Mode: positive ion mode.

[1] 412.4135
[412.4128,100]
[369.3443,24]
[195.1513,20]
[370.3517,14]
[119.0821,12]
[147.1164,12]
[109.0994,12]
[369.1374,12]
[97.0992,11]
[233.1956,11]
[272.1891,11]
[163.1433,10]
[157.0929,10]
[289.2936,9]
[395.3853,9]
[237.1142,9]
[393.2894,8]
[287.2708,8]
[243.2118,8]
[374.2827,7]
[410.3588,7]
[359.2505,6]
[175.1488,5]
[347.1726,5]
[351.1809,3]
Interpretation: Tentative composition C26H54NO2+. This scan alone may not settle the call. Some main peaks are unassigned, so the spectrum may be mixed. Elutes at 9.6 min.

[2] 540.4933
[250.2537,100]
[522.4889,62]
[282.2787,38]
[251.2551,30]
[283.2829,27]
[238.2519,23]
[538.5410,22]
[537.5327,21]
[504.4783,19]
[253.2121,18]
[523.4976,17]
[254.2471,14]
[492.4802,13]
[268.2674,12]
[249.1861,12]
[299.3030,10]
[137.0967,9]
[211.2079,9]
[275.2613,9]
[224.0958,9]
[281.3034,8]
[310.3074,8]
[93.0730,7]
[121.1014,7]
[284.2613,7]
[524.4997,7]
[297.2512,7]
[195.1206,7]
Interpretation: Tentative composition C33H66NO4+. Elutes at 9.3 min.
Peak formulas, by exact mass: m/z 522.4889 C33H64NO3+ (loss of H2O) | m/z 504.4783 C33H62NO2+ (loss of 2 H2O) | m/z 310.3074 C20H40NO+ | m/z 282.2787 C18H36NO+ | m/z 254.2471 C16H32NO+ | m/z 250.2537 C17H32N+ | m/z 238.2519 C16H32N+ | m/z 137.0967 C9H13O+ | m/z 121.1014 C9H13+

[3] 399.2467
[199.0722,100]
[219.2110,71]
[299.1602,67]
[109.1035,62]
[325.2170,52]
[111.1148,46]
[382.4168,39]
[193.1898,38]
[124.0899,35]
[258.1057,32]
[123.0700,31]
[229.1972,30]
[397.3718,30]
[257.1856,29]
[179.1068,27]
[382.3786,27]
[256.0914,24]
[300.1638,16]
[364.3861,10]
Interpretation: No confident formula. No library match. Elutes at 9.4 min.

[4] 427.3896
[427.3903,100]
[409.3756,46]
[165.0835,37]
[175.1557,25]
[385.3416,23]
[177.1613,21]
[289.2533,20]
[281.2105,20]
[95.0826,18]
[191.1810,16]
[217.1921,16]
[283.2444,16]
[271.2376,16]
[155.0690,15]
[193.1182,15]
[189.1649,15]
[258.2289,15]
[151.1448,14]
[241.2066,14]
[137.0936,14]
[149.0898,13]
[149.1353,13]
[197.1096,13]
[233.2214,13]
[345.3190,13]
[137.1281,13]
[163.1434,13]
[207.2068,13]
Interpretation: Tentative composition C30H51O+. This scan alone may not settle the call. Some main peaks are unassigned, so the spectrum may be mixed. Elutes at 9.3 min.

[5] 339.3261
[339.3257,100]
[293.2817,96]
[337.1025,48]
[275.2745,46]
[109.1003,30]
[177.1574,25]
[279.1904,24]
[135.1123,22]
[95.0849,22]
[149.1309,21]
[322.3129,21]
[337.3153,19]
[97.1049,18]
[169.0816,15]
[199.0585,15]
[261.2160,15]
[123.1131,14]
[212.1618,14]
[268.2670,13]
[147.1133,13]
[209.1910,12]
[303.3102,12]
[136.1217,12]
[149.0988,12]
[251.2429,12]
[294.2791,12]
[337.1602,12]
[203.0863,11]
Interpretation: Ion formula C22H43O2+; adduct and structure open. Elutes at 9.3 min.

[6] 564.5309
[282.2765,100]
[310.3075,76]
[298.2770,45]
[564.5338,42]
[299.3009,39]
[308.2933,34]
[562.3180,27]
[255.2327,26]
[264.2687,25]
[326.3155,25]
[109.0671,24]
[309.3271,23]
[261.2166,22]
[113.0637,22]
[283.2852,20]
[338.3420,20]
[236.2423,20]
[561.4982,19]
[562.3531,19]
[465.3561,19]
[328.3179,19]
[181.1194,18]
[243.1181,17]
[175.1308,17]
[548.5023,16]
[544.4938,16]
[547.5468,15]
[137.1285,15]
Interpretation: Tentative composition C36H70NO3+. This scan alone may not settle the call. Elutes at 9.5 min.

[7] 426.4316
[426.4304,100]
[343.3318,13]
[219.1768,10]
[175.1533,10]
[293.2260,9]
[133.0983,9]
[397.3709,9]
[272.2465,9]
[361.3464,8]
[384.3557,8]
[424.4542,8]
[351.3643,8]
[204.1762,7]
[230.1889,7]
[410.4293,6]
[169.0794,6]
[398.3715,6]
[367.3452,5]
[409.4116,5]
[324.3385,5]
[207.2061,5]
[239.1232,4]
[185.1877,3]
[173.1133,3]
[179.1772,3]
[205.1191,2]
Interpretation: Tentative composition C27H56NO2+. This scan alone may not settle the call. Elutes at 9.5 min.

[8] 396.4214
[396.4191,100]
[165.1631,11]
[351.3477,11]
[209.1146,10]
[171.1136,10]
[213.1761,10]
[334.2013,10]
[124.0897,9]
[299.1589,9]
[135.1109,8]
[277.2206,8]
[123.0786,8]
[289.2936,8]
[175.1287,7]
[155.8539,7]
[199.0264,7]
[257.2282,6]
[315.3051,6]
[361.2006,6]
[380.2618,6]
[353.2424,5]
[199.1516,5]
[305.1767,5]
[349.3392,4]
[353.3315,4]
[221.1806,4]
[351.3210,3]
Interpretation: Tentative composition C26H54NO+. This scan alone may not settle the call. Elutes at 9.5 min.

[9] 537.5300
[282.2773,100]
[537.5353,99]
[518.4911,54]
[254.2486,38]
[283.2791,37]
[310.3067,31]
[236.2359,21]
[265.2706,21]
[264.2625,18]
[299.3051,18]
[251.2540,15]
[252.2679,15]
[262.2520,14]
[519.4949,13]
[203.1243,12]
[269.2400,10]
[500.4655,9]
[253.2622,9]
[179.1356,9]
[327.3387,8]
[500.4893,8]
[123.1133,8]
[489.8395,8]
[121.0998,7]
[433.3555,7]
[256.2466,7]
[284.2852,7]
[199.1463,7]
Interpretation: Tentative composition C34H69N2O2+. This scan alone may not settle the call. Elutes at 9.5 min.
Peak formulas, by exact mass: m/z 537.5353 precursor | m/z 310.3067 C20H40NO+ | m/z 299.3051 C18H39N2O+ | m/z 282.2773 C18H36NO+ | m/z 262.2520 C18H32N+ | m/z 254.2486 C16H32NO+ | m/z 253.2622 C16H33N2+ | m/z 252.2679 C17H34N+ | m/z 236.2359 C16H30N+ | m/z 199.1463 C15H19+ | m/z 121.0998 C9H13+
Possible structures for C34H68N2O2 [M+H]+ (probability): N-[2-(hexadecanoylamino)ethyl]hexadecanamide, CCCCCCCCCCCCCCCC(=O)NCCNC(=O)CCCCCCCCCCCCCCC 0.41 | other 0.59

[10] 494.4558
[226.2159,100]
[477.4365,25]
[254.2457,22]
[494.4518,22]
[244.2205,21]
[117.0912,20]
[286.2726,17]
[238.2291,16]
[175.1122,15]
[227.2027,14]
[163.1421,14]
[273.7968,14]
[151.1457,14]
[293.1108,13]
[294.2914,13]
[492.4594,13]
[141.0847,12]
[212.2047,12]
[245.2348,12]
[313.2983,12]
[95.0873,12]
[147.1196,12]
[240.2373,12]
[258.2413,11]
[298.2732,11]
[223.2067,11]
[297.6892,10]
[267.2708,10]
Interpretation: Tentative composition C31H60NO3+. Elutes at 9.5 min.
Peak formulas, by exact mass: m/z 494.4518 precursor | m/z 298.2732 C18H36NO2+ (loss of C13H24O) | m/z 286.2726 C17H36NO2+ | m/z 258.2413 C15H32NO2+ | m/z 254.2457 C16H32NO+ | m/z 226.2159 C14H28NO+ | m/z 175.1122 C12H15O+ | m/z 117.0912 C6H13O2+

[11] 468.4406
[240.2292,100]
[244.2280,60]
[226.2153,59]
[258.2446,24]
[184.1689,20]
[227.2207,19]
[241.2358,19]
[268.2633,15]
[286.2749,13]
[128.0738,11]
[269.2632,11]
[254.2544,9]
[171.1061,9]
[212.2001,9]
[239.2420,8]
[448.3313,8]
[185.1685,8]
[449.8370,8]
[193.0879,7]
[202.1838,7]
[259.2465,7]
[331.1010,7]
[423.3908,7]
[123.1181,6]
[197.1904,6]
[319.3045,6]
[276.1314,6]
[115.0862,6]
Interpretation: Ion formula C29H58NO3+; adduct and structure open. Elutes at 9.3 min.

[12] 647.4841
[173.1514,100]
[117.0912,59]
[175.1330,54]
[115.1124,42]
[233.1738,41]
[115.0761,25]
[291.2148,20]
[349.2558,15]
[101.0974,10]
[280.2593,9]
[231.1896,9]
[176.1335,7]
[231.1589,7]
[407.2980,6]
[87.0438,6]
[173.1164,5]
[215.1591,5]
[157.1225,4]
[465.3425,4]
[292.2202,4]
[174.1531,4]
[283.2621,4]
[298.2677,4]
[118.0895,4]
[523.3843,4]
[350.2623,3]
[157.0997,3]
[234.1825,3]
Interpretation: Small ions: 115.1124 C7H15O+, 115.0761 C6H11O2+, 87.0438 C4H7O2+. No confident formula. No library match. Elutes at 9.3 min.

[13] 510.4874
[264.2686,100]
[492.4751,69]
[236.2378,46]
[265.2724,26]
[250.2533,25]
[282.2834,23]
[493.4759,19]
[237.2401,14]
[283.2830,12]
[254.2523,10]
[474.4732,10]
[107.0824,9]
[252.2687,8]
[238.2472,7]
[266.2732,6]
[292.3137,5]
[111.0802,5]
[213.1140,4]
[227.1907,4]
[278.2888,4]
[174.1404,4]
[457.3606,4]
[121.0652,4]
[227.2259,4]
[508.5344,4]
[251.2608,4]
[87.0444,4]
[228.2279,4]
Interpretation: Likely formula C32H63NO3 ([M+H]+, ion C32H64NO3+). This scan alone may not settle the call. Elutes at 9.4 min.
Peak formulas, by exact mass: m/z 492.4751 C32H62NO2+ (loss of H2O) | m/z 264.2686 C18H34N+ | m/z 252.2687 C17H34N+ | m/z 250.2533 C17H32N+ | m/z 236.2378 C16H30N+ | m/z 121.0652 C8H9O+ | m/z 111.0802 C7H11O+

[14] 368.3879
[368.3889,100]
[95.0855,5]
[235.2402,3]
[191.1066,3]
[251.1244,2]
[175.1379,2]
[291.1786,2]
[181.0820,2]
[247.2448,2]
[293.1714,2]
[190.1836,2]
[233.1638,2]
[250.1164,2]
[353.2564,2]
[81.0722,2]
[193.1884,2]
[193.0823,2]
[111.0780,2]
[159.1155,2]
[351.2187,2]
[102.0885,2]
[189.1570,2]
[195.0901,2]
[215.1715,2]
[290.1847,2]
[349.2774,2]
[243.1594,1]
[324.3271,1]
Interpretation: Tentative composition C24H50NO+. Elutes at 9.5 min.

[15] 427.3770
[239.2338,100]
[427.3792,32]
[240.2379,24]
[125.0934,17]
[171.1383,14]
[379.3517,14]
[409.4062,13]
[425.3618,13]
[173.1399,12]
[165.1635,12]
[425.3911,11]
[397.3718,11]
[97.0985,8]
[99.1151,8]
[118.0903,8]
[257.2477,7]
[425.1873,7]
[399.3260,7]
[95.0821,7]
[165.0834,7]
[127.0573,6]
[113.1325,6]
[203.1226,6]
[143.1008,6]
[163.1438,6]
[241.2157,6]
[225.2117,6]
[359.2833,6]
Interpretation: Tentative composition C26H51O4+. Some main peaks are unassigned, so the spectrum may be mixed. Elutes at 9.4 min.

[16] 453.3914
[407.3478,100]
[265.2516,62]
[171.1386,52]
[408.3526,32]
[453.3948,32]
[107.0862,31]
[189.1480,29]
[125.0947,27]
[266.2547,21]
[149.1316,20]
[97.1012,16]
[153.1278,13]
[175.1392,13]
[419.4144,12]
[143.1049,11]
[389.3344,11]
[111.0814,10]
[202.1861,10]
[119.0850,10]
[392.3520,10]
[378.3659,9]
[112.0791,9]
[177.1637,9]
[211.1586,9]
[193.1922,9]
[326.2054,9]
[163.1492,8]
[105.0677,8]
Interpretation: Tentative composition C28H53O4+. Likely class: Fatty Acyls. Elutes at 9.5 min.
Peak formulas, by exact mass: m/z 453.3948 precursor | m/z 407.3478 C26H47O3+ (loss of C2H6O) | m/z 265.2516 C18H33O+ (loss of C10H20O3) | m/z 189.1480 C10H21O3+ | m/z 177.1637 C13H21+ | m/z 171.1386 C10H19O2+ | m/z 153.1278 C10H17O+ | m/z 149.1316 C11H17+ | m/z 143.1049 C8H15O2+ | m/z 125.0947 C8H13O+ | m/z 119.0850 C9H11+ | m/z 111.0814 C7H11O+ | m/z 107.0862 C8H11+ | m/z 97.1012 C7H13+

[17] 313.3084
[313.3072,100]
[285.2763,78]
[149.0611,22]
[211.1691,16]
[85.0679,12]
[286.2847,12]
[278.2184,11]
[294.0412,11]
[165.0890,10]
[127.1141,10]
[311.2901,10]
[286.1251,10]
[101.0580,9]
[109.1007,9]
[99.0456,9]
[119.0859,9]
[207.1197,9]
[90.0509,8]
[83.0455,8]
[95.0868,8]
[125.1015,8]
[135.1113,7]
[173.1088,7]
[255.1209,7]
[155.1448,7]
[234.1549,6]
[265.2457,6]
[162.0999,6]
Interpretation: Likely formula C20H40O2 ([M+H]+, ion C20H41O2+). Elutes at 9.3 min.

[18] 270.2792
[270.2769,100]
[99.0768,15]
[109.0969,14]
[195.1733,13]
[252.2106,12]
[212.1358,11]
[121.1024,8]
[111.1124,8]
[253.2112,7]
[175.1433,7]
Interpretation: Ion formula C17H36NO+; adduct and structure open. This scan alone may not settle the call. Elutes at 9.6 min.

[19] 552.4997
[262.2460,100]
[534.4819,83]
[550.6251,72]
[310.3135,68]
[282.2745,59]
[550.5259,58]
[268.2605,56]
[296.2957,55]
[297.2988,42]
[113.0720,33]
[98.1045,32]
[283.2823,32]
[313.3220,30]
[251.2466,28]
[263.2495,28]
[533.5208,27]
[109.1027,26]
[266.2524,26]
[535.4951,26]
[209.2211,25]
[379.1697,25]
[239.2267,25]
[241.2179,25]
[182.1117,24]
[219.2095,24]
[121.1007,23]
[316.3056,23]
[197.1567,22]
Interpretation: Tentative composition C34H66NO4+. Some main peaks are unassigned, so the spectrum may be mixed. Elutes at 9.2 min.

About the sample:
Species: Homo sapiens
Acquired on: maXis
Preparation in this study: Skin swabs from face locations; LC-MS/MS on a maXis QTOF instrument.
Treatment: Colgate facial cleanser
Material: facial skin swab
Time: day 1, 8 hours after first use
Project: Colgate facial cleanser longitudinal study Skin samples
Keywords: Facial cleanser, skin, temporal
